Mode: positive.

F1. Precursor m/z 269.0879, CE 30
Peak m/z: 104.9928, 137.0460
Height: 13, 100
ann: -, C5H5N4O+ (piece *n1cnc2c(=O)nc[nH]c21)
Assignment: [M+H]+ of C10H12N4O5, probably Inosine, O=c1nc[nH]c2c1ncn2C1OC(CO)C(O)C1O. Likely class: Purine nucleosides. tR 7.1 min.
Candidates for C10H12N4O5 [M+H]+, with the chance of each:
- Inosine, O=c1nc[nH]c2c1ncn2C1OC(CO)C(O)C1O, p=0.74
- Allopurinol riboside, OCC1OC(n2ncc3c(O)ncnc32)C(O)C1O, p=0.08
- not listed, p=0.18

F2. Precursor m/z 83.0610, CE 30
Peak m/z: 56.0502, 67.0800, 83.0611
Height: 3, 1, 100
ann: C3H6N+ loss of HCN, -, C4H7N2+ precursor
Assignment: Tentative composition C4H7N2+. tR 7.1 min.
Candidates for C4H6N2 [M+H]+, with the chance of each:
- Fomepizole, Cc1cn[nH]c1, p=0.05
- 1-Methylimidazole, Cn1ccnc1, p=0.05
- 2-Methylimidazole, Cc1ncc[nH]1, p=0.03
- not listed, p=0.87

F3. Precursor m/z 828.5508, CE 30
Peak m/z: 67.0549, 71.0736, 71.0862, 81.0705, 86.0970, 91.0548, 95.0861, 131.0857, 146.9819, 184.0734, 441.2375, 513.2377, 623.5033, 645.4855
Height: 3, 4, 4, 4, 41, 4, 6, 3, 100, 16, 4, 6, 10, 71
ann: -, -, C5H11+, -, C5H12N+, -, C7H11+, -, C2H5NaO4P+, -, -, C27H39NaO6P+, -, -
Assignment: C46H80NNaO8P+; most likely C46H80NO8P as [M+Na]+. No structure assigned. Likely class: Glycerophospholipids. tR 7.0 min.

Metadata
Source: Mus musculus
Instrument: Thermo Q Exactive HF-X Orbitrap
Material: Liver
Treatment: fed (control)
Method: HILIC positive mode
Extract: acetonitrile/methanol/water 4/4/2
Genotype: wild type
Sample: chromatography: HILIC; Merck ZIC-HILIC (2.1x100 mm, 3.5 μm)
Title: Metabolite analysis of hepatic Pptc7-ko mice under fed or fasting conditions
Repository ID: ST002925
